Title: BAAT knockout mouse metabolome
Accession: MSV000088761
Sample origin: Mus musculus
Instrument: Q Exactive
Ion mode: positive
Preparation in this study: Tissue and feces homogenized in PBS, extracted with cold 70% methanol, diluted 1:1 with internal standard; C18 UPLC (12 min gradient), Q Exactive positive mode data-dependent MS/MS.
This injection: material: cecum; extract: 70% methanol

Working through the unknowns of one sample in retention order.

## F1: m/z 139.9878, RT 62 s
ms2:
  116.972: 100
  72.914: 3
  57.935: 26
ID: Reads as inorganic or metal-containing ion. This scan alone may not settle the call.

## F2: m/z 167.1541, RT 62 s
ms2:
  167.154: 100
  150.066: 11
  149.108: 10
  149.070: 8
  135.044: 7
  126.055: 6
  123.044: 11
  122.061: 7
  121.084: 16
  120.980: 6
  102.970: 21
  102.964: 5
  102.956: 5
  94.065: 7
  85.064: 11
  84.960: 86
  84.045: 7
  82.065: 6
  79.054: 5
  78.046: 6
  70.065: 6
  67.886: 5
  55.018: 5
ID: Ion formula probably C10H19N2+. This scan alone may not settle the call.

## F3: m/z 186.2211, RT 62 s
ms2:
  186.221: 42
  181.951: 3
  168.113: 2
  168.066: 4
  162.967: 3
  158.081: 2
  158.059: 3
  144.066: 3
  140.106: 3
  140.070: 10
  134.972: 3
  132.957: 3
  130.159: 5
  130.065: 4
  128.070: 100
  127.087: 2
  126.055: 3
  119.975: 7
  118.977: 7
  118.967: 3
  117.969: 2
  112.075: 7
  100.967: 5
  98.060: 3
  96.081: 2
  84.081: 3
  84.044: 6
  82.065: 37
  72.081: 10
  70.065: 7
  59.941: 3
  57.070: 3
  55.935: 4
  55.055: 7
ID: Ion formula probably C12H28N+. This scan alone may not settle the call. Much of the strong signal is not assigned to this ion.

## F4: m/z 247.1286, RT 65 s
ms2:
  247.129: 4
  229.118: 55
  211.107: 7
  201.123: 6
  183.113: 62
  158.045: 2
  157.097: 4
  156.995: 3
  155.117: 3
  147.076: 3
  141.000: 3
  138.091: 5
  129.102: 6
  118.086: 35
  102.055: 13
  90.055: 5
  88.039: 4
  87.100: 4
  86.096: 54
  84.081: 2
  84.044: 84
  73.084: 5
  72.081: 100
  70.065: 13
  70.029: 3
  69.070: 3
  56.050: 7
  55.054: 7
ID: [M+H]+ of C10H18N2O5; a weak lead is H-glu-val-oh, CC(C)C(NC(=O)C(N)CCC(=O)O)C(=O)O or something close to it. Class: Carboxylic acids and derivatives.
Assigned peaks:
  m/z 247.129 C10H19N2O5+ precursor
  m/z 229.118 C10H17N2O4+ (H2O lost)
  m/z 211.107 C10H15N2O3+ (2 H2O lost)
  m/z 201.123 C9H17N2O3+ (CH2O2 lost)
  m/z 183.113 C9H15N2O2+ (CH2O2 + H2O lost)
  m/z 157.097 C7H13N2O2+ (C3H6O3 lost)
  m/z 138.091 C8H12NO+
  m/z 129.102 C6H13N2O+
  m/z 118.086 C5H12NO2+
  m/z 102.055 C4H8NO2+
  m/z 90.055 C3H8NO2+
  m/z 88.039 C3H6NO2+
  m/z 86.096 C5H12N+
  m/z 84.044 C4H6NO+
  m/z 72.081 C4H10N+
  m/z 70.065 C4H8N+
  m/z 56.050 C3H6N+
  m/z 55.054 C4H7+
Ranked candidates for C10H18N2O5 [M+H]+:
  H-glu-val-oh, CC(C)C(NC(=O)C(N)CCC(=O)O)C(=O)O, p=65%
  gamma-glutamylvaline, CC(C)C(NC(=O)CCC(N)C(=O)O)C(=O)O, p=4%
  not listed, p=31%

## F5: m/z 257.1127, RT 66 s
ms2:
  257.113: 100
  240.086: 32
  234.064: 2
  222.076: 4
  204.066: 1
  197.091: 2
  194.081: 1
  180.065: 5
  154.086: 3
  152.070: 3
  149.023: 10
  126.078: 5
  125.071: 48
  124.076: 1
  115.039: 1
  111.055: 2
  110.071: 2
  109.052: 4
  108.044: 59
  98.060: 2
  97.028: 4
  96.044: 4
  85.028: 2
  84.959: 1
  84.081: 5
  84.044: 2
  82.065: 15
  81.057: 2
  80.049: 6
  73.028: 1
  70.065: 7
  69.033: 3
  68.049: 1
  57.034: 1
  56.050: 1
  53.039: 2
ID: [M+H]+ of C11H16N2O5; best candidate, uncertain: 1-(beta-Ribofuranosyl)-1,4-dihydronicotinamide, NC(=O)C1=CN(C2OC(CO)C(O)C2O)C=CC1.
Assigned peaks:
  m/z 257.113 C11H17N2O5+ precursor
  m/z 240.086 C11H14NO5+ (NH3 lost)
  m/z 222.076 C11H12NO4+ (H2O + NH3 lost)
  m/z 180.065 C9H10NO3+ (C2H7NO2 lost)
  m/z 154.086 C8H12NO2+
  m/z 152.070 C8H10NO2+
  m/z 149.023 C8H5O3+
  m/z 125.071 C6H9N2O+
  m/z 108.044 C6H6NO+
  m/z 97.028 C5H5O2+
  m/z 96.044 C5H6NO+
  m/z 84.081 C5H10N+
  m/z 82.065 C5H8N+
  m/z 80.049 C5H6N+
  m/z 70.065 C4H8N+
  m/z 69.033 C4H5O+
  m/z 53.039 C4H5+
Ranked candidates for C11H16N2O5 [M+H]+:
  1-(beta-Ribofuranosyl)-1,4-dihydronicotinamide, NC(=O)C1=CN(C2OC(CO)C(O)C2O)C=CC1, p=51%
  not listed, p=49%

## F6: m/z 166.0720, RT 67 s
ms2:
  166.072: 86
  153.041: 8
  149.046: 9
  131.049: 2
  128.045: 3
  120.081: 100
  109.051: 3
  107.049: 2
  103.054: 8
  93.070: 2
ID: Ion formula probably C6H8N5O+. Much of the strong signal is not assigned to this ion.

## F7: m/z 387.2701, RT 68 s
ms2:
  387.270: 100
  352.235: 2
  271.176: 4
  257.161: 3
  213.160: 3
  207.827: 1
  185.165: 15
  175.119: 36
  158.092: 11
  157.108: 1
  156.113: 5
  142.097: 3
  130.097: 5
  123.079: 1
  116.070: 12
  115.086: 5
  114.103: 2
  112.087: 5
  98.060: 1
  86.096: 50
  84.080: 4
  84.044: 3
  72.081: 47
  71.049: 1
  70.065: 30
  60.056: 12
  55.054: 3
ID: [M+H]+ of C17H34N6O4; a weak lead is VIR, CCC(C)C(NC(=O)C(N)C(C)C)C(=O)NC(CCCN=C(N)N)C(=O)O or something close to it. Class: Polypeptides.
Assigned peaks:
  m/z 387.270 C17H35N6O4+ precursor
  m/z 352.235 C17H30N5O3+ (H2O + NH3 lost)
  m/z 271.176 C12H23N4O3+
  m/z 257.161 C11H21N4O3+
  m/z 213.160 C11H21N2O2+
  m/z 185.165 C10H21N2O+
  m/z 175.119 C6H15N4O2+
  m/z 158.092 C6H12N3O2+
  m/z 156.113 C7H14N3O+
  m/z 142.097 C6H12N3O+
  m/z 130.097 C5H12N3O+
  m/z 116.070 C5H10NO2+
  m/z 115.086 C5H11N2O+
  m/z 112.087 C5H10N3+
  m/z 86.096 C5H12N+
  m/z 84.080 C5H10N+
  m/z 84.044 C4H6NO+
  m/z 72.081 C4H10N+
  m/z 70.065 C4H8N+
  m/z 55.054 C4H7+
Ranked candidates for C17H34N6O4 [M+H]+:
  VIR, CCC(C)C(NC(=O)C(N)C(C)C)C(=O)NC(CCCN=C(N)N)C(=O)O, p=18%
  valylleucylarginine, CC(C)CC(NC(=O)C(N)C(C)C)C(=O)NC(CCCN=C(N)N)C(=O)O, p=10%
  not listed, p=72%

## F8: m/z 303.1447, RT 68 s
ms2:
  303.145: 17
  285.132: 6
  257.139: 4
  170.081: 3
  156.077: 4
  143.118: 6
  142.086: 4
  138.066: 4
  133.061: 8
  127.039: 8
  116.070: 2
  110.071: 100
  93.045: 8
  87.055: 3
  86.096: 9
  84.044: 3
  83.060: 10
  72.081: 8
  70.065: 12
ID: [M+H]+ of C15H18N4O3; a weak lead is Histidinyl-Phenylalanine, NC(Cc1cnc[nH]1)C(=O)NC(Cc1ccccc1)C(=O)O or something close to it.
Assigned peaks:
  m/z 303.145 C15H19N4O3+ precursor
  m/z 257.139 C14H17N4O+ (CH2O2 lost)
  m/z 156.077 C6H10N3O2+
  m/z 143.118 C7H15N2O+
  m/z 142.086 C7H12NO2+
  m/z 138.066 C6H8N3O+
  m/z 133.061 C4H9N2O3+
  m/z 127.039 C6H7O3+
  m/z 110.071 C5H8N3+
  m/z 93.045 C5H5N2+
  m/z 86.096 C5H12N+
  m/z 83.060 C4H7N2+
  m/z 72.081 C4H10N+
  m/z 70.065 C4H8N+
Ranked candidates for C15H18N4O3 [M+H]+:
  Histidinyl-Phenylalanine, NC(Cc1cnc[nH]1)C(=O)NC(Cc1ccccc1)C(=O)O, p=34%
  Phe-his, NC(Cc1ccccc1)C(=O)NC(Cc1cnc[nH]1)C(=O)O, p=5%
  not listed, p=61%

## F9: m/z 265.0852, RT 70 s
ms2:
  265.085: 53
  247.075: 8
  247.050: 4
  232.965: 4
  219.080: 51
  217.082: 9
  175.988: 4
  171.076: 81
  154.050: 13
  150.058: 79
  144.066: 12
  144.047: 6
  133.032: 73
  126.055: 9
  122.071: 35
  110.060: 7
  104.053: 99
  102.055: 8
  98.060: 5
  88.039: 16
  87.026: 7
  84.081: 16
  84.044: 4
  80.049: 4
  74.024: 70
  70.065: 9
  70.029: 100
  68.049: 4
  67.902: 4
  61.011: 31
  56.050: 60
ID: [M+H]+ of C9H16N2O5S, probably CSCCC(NC(=O)CC(N)C(=O)O)C(=O)O.
Assigned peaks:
  m/z 265.085 C9H17N2O5S+ precursor
  m/z 247.075 C9H15N2O4S+ (H2O lost)
  m/z 219.080 C8H15N2O3S+ (CH2O2 lost)
  m/z 217.082 C8H13N2O5+ (CH4S lost)
  m/z 171.076 C7H11N2O3+ (C2H6O2S lost)
  m/z 154.050 C7H8NO3+
  m/z 150.058 C5H12NO2S+
  m/z 144.066 C6H10NO3+
  m/z 144.047 C6H10NOS+
  m/z 133.032 C5H9O2S+
  m/z 126.055 C6H8NO2+
  m/z 110.060 C6H8NO+
  m/z 104.053 C4H10NS+
  m/z 102.055 C4H8NO2+
  m/z 98.060 C5H8NO+
  m/z 88.039 C3H6NO2+
  m/z 87.026 C4H7S+
  m/z 84.081 C5H10N+
  m/z 84.044 C4H6NO+
  m/z 80.049 C5H6N+
  m/z 74.024 C2H4NO2+
  m/z 70.065 C4H8N+
  m/z 70.029 C3H4NO+
  m/z 68.049 C4H6N+
  m/z 61.011 C2H5S+
  m/z 56.050 C3H6N+
Ranked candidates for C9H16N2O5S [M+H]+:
  CSCCC(NC(=O)CC(N)C(=O)O)C(=O)O, p=78%
  not listed, p=22%

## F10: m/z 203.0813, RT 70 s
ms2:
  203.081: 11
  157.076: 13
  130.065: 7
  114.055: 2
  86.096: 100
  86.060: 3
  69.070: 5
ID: Ion formula C11H11N2O2+; adduct and structure open. This scan alone may not settle the call. Much of the strong signal is not assigned to this ion.

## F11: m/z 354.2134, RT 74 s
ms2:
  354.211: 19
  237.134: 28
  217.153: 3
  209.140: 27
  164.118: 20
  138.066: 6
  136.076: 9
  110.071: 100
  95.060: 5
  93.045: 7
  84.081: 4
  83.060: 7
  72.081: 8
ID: [M+H]+ of C16H27N5O4; a weak lead is CC(C)C(NC(=O)C(NC(=O)C(N)Cc1cnc[nH]1)C(C)C)C(=O)O or something close to it.
Assigned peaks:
  m/z 354.211 C16H28N5O4+ precursor
  m/z 237.134 C11H17N4O2+
  m/z 209.140 C10H17N4O+
  m/z 164.118 C9H14N3+
  m/z 138.066 C6H8N3O+
  m/z 136.076 C8H10NO+
  m/z 110.071 C5H8N3+
  m/z 95.060 C5H7N2+
  m/z 93.045 C5H5N2+
  m/z 83.060 C4H7N2+
  m/z 72.081 C4H10N+
Ranked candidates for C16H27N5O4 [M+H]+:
  CC(C)C(NC(=O)C(NC(=O)C(N)Cc1cnc[nH]1)C(C)C)C(=O)O, p=68%
  not listed, p=32%

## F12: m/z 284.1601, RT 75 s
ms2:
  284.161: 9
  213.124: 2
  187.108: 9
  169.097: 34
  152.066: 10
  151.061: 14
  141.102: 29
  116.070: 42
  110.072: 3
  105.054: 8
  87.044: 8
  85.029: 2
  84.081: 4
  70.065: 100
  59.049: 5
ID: [M+H]+ of C13H21N3O4; probably Pro-Ala-Pro, CC(NC(=O)C1CCCN1)C(=O)N1CCCC1C(=O)O or a near isomer.
Assigned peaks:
  m/z 284.161 C13H22N3O4+ precursor
  m/z 187.108 C8H15N2O3+ (C5H7NO lost)
  m/z 169.097 C8H13N2O2+
  m/z 152.066 C3H10N3O4+
  m/z 141.102 C7H13N2O+
  m/z 116.070 C5H10NO2+
  m/z 105.054 C4H9O3+
  m/z 87.044 C4H7O2+
  m/z 70.065 C4H8N+
  m/z 59.049 C3H7O+
Ranked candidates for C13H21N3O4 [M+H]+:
  Pro-Ala-Pro, CC(NC(=O)C1CCCN1)C(=O)N1CCCC1C(=O)O, p=72%
  Ala-Pro-Pro, CC(N)C(=O)N1CCCC1C(=O)N1CCCC1C(=O)O, p=4%
  not listed, p=24%

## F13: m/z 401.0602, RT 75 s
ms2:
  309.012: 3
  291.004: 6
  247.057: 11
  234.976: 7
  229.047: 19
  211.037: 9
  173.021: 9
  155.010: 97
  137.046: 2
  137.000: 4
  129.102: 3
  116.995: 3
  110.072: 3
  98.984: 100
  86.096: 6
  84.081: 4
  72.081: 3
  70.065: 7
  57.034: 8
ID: [M+H]+ of C9H22O13P2; best candidate, uncertain: bis(glycerophospho)glycerol, O=P(O)(OCC(O)CO)OCC(O)COP(=O)(O)OCC(O)CO.
Assigned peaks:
  m/z 247.057 C6H16O8P+
  m/z 234.976 C3H9O8P2+
  m/z 229.047 C6H14O7P+
  m/z 211.037 C6H12O6P+
  m/z 173.021 C3H10O6P+
  m/z 155.010 C3H8O5P+
  m/z 98.984 H4O4P+
  m/z 57.034 C3H5O+
Ranked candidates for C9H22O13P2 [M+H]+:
  bis(glycerophospho)glycerol, O=P(O)(OCC(O)CO)OCC(O)COP(=O)(O)OCC(O)CO, p=62%
  O=P(O)(OCC(O)CO)OP(=O)(OCC(O)CO)OCC(O)CO, p=8%
  not listed, p=30%

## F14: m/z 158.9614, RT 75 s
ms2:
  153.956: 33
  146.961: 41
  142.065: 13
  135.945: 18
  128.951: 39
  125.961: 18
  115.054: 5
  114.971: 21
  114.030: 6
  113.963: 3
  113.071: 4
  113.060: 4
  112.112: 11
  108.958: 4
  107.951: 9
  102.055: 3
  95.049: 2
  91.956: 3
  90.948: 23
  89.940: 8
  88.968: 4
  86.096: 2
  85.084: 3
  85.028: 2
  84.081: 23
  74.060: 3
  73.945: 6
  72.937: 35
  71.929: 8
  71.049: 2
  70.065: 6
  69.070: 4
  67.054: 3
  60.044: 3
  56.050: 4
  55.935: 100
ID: Reads as inorganic or metal-containing ion.

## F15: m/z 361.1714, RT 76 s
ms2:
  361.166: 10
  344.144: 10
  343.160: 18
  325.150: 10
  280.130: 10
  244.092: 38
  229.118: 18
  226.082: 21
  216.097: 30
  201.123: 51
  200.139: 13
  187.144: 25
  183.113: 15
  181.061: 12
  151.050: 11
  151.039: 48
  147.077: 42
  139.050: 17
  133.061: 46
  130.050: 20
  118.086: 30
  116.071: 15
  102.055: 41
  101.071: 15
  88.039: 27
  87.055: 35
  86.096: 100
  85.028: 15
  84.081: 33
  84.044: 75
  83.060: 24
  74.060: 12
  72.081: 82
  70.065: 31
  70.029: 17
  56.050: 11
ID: [M+H]+ of C14H24N4O7; a weak lead is Asp-Gln-Val, CC(C)C(NC(=O)C(CCC(N)=O)NC(=O)C(N)CC(=O)O)C(=O)O or something close to it.
Assigned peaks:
  m/z 344.144 C14H22N3O7+ (NH3 lost)
  m/z 343.160 C14H23N4O6+ (H2O lost)
  m/z 325.150 C14H21N4O5+ (2 H2O lost)
  m/z 280.130 C13H18N3O4+ (CH7NO3 lost)
  m/z 244.092 C9H14N3O5+
  m/z 229.118 C10H17N2O4+
  m/z 226.082 C9H12N3O4+
  m/z 216.097 C8H14N3O4+
  m/z 201.123 C9H17N2O3+
  m/z 200.139 C9H18N3O2+
  m/z 187.144 C9H19N2O2+
  m/z 183.113 C9H15N2O2+
  m/z 181.061 C8H9N2O3+
  m/z 151.050 C7H7N2O2+
  m/z 151.039 C8H7O3+
  m/z 147.077 C5H11N2O3+
  m/z 139.050 C6H7N2O2+
  m/z 133.061 C4H9N2O3+
  m/z 130.050 C5H8NO3+
  m/z 118.086 C5H12NO2+
  m/z 116.071 C5H10NO2+
  m/z 102.055 C4H8NO2+
  m/z 101.071 C4H9N2O+
  m/z 88.039 C3H6NO2+
  m/z 87.055 C3H7N2O+
  m/z 86.096 C5H12N+
  m/z 85.028 C4H5O2+
  m/z 84.081 C5H10N+
  m/z 84.044 C4H6NO+
  m/z 83.060 C4H7N2+
  m/z 74.060 C3H8NO+
  m/z 72.081 C4H10N+
  m/z 70.065 C4H8N+
  m/z 70.029 C3H4NO+
  m/z 56.050 C3H6N+
